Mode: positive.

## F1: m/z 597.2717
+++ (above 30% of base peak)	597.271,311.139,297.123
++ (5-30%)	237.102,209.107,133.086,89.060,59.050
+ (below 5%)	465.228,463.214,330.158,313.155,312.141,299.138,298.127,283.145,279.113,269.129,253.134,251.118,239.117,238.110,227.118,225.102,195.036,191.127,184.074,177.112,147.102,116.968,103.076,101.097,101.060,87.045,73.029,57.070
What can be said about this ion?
Main product ions: 237.102 C15H13N2O+, 103.076 C5H11O2+, 59.050 C3H7O+. Tentative composition C34H37N4O6+. Observed at 2.3 min.

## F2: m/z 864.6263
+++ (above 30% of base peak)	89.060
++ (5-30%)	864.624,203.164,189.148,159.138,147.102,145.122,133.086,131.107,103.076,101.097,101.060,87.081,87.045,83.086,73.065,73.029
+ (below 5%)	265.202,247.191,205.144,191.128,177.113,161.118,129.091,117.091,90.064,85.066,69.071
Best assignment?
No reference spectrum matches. No formula scored well. By mass alone: 103.076 C5H11O2+, 101.097 C6H13O+, 89.060 C4H9O2+. Observed at 2.3 min.

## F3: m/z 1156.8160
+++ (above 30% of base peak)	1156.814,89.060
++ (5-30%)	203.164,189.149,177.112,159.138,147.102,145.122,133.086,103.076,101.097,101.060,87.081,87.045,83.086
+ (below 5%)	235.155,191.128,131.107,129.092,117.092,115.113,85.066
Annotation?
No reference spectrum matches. No formula scored well. By mass alone: 133.086 C6H13O3+, 101.097 C6H13O+, 89.060 C4H9O2+. Observed at 2.3 min.

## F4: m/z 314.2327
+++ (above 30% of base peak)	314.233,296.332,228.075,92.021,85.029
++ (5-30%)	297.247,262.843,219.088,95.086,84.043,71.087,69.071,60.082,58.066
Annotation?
Fragments: 95.086 C7H11+, 85.029 C4H5O2+, 69.071 C5H9+. Tentative composition C17H32NO4+. Observed at 2.3 min.

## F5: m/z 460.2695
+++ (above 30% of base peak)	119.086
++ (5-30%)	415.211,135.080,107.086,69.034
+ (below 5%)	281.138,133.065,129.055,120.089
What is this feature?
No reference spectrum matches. Ranked ion formulas (unconfirmed): C26H38NO6+ (score 0.86, explains 70%). Under C26H38NO6+: fragments: 135.080 C9H11O+, 119.086 C9H11+, 107.086 C8H11+. Observed at 2.3 min.

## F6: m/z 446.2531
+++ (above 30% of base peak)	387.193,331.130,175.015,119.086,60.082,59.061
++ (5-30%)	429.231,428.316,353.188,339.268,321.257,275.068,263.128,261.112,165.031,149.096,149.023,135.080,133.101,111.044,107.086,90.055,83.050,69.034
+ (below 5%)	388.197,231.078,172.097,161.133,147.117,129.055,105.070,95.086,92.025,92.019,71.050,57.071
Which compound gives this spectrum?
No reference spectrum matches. No formula scored well. By mass alone: 149.096 C10H13O+, 119.086 C9H11+, 90.055 C3H8NO2+. Observed at 2.3 min.

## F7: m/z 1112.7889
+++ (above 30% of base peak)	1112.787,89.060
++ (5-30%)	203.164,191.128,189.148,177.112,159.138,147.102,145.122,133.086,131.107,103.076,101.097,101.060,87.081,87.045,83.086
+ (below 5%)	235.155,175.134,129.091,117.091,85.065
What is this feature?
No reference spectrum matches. No formula scored well. By mass alone: 103.076 C5H11O2+, 101.097 C6H13O+, 89.060 C4H9O2+. Observed at 2.3 min.

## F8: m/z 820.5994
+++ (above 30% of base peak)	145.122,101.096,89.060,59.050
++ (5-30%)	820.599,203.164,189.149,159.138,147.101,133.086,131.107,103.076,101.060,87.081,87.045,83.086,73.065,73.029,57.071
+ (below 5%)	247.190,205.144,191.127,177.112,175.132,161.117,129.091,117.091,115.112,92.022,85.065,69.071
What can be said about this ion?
Peaks explained: 145.122 C8H17O2+, 101.096 C6H13O+, 89.060 C4H9O2+, 59.050 C3H7O+. Tentative composition C40H86NO15+. (p = 0.58). Observed at 2.3 min.

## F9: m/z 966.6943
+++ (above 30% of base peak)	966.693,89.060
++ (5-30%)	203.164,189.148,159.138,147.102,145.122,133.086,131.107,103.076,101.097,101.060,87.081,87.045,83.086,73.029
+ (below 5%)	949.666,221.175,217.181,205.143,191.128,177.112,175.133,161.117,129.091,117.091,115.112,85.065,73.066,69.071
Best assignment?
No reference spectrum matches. No formula scored well. By mass alone: 103.076 C5H11O2+, 101.097 C6H13O+, 89.060 C4H9O2+. Observed at 2.3 min.

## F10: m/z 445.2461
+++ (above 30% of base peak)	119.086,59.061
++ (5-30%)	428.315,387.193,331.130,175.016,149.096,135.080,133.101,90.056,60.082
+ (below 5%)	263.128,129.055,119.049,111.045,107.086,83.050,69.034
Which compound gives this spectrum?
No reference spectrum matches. No formula scored well. By mass alone: 149.096 C10H13O+, 133.101 C10H13+, 119.086 C9H11+. Observed at 2.3 min.

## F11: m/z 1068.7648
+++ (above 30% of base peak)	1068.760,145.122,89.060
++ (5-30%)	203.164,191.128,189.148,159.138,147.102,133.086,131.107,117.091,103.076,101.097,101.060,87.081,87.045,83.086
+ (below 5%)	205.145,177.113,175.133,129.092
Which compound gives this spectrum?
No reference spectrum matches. No formula scored well. By mass alone: 133.086 C6H13O3+, 101.097 C6H13O+, 89.060 C4H9O2+. Observed at 2.3 min.

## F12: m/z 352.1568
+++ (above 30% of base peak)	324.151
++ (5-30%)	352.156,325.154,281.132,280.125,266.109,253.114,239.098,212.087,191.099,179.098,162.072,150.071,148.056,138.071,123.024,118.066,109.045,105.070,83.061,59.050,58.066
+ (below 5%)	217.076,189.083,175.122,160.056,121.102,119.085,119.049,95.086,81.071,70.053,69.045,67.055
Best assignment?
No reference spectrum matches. No formula scored well. By mass alone: 105.070 C8H9+, 83.061 C4H7N2+, 59.050 C3H7O+. Observed at 2.3 min.

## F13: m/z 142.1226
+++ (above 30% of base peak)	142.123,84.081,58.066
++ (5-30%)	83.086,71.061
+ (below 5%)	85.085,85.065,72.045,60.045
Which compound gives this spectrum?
Fragment formulas: 84.081 C5H10N+, 83.086 C6H11+, 72.045 C3H6NO+, 58.066 C3H8N+. Ion C8H16NO+, likely [M+H]+ of C8H15NO; structure open. (p = 0.72). Observed at 2.4 min.

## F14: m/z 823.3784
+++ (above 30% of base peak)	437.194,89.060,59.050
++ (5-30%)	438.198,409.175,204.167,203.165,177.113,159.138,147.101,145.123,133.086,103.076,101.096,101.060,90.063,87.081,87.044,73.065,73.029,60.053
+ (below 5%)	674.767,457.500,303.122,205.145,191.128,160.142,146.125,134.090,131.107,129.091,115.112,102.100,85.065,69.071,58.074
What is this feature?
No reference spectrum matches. No formula scored well. By mass alone: 133.086 C6H13O3+, 103.076 C5H11O2+, 89.060 C4H9O2+. Observed at 2.4 min.

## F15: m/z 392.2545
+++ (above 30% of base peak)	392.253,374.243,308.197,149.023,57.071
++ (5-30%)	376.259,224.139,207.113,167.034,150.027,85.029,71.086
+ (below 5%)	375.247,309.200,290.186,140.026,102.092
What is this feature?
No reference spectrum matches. No formula scored well. By mass alone: 85.029 C4H5O2+, 71.086 C5H11+. Observed at 2.4 min.

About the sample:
Source: Homo sapiens
MS platform: Q-Exactive MS
Study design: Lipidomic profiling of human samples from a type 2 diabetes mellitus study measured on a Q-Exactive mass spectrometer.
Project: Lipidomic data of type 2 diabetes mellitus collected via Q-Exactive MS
